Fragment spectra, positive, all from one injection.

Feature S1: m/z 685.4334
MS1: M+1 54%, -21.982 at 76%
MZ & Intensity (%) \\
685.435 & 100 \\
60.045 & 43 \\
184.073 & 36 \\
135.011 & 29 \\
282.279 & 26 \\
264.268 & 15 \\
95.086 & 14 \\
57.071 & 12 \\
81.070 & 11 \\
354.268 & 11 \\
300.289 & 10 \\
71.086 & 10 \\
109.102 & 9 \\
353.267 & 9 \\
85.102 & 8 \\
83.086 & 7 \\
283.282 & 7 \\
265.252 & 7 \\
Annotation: Low-mass fragments fit 109.102 C8H13+, 95.086 C7H11+, 85.102 C6H13+, 83.086 C6H11+, 81.070 C6H9+. No formula scored well. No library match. Eluted at 13.5 min. Collision energy 30.

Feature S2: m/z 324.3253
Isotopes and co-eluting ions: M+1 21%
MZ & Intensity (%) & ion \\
324.326 & 100 & precursor \\
58.066 & 33 & C3H8N+ \\
97.101 & 7 & C7H13+ \\
83.086 & 7 & C6H11+ \\
59.074 & 6 &  \\
69.070 & 6 & C5H9+ \\
95.086 & 5 & C7H11+ \\
282.279 & 5 & C18H36NO+ (loss of C3H6) \\
111.117 & 4 & C8H15+ \\
57.071 & 4 & C4H9+ \\
81.070 & 4 & C6H9+ \\
135.117 & 4 & C10H15+ (loss of C11H27NO) \\
60.081 & 3 & C3H10N+ \\
247.242 & 3 & C18H31+ (loss of C3H11NO) \\
71.086 & 3 & C5H11+ \\
121.101 & 3 & C9H13+ \\
109.101 & 3 & C8H13+ \\
149.132 & 3 & C11H17+ (loss of C10H25NO) \\
Annotation: Ion formula probably C21H42NO+. Estimated probability 0.63. Eluted at 13.5 min. Collision energy 30.

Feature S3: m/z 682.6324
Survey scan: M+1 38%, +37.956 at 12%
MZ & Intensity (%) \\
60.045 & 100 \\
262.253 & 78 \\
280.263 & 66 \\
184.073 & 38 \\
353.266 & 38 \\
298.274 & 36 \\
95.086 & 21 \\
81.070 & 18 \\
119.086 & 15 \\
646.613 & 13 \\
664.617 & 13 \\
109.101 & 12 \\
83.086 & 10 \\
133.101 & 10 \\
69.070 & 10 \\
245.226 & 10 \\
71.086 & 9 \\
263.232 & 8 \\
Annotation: Mass differences fit 2 H2O to 646.613. Tentative formulas, best first: C42H84NO5+ (86% of fragment height). Assuming C42H84NO5+: main product ions: 646.613 C42H80NO3+, 298.274 C18H36NO2+, 280.263 C18H34NO+, 262.253 C18H32N+, 245.226 C18H29+, 133.101 C10H13+, 119.086 C9H11+, 109.101 C8H13+, 95.086 C7H11+, 83.086 C6H11+, 81.070 C6H9+, 71.086 C5H11+, 69.070 C5H9+. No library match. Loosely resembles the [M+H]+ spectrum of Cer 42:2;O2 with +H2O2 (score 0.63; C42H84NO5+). Eluted at 13.5 min. Collision energy 30.

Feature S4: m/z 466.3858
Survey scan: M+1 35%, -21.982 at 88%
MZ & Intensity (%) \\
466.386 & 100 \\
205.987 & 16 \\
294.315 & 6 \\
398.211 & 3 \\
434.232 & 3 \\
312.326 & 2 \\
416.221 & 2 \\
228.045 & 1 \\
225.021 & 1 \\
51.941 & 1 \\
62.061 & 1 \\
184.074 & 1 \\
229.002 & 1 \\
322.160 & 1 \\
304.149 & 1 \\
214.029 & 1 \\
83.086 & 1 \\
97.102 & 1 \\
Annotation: Composition C26H53NNaO4+; not identified further. Another ion of the same compound would help confirm this. Eluted at 13.6 min. Collision energy 30.

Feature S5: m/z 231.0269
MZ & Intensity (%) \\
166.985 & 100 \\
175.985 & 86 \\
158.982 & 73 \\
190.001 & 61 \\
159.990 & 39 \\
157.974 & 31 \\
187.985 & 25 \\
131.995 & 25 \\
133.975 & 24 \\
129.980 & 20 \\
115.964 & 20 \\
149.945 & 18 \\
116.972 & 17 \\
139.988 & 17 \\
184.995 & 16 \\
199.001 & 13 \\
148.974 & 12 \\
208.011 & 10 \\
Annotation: Likely inorganic or metal-containing ion. Estimated probability 0.80. Eluted at 13.6 min. Collision energy 30.

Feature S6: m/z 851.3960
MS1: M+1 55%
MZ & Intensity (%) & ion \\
437.193 & 100 & C24H30NaO6+ \\
438.196 & 12 &  \\
Annotation: Ion formula probably C48H60NaO12+. Estimated probability 0.73. Eluted at 13.6 min. Collision energy 30.

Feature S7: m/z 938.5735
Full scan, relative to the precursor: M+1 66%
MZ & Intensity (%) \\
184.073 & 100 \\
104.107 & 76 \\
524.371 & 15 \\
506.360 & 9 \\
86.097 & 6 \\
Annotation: Low-mass fragments fit 104.107 C5H14NO+, 86.097 C5H12N+. Possible markers: 104.107 (choline). No formula scored well. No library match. Eluted at 13.6 min. Collision energy 30.

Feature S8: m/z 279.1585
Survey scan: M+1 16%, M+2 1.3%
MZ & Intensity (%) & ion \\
149.023 & 100 & C8H5O3+ (loss of C8H18O) \\
57.071 & 26 & C4H9+ \\
150.026 & 4 &  \\
Annotation: [M+H]+ of C16H22O4; a weak lead is Dibutyl phthalate, CCCCOC(=O)c1ccccc1C(=O)OCCCC or something close to it. Likely class: Benzene and substituted derivatives. Estimated probability 0.55. Eluted at 13.6 min. Collision energy 30.
Candidates for C16H22O4 [M+H]+, with the chance of each: Dibutyl phthalate, CCCCOC(=O)c1ccccc1C(=O)OCCCC (0.55); Diisobutyl phthalate, CC(C)COC(=O)c1ccccc1C(=O)OCC(C)C (0.11); something else (0.34)

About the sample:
Sample origin: Mus musculus
MS platform: Thermo Q Exactive Orbitrap
Strain: C57BL/6
Method: positive mode
Material: kidney
Time: day 21 after surgery
Treatment: unilateral ischemia-reperfusion (UIR)
Sample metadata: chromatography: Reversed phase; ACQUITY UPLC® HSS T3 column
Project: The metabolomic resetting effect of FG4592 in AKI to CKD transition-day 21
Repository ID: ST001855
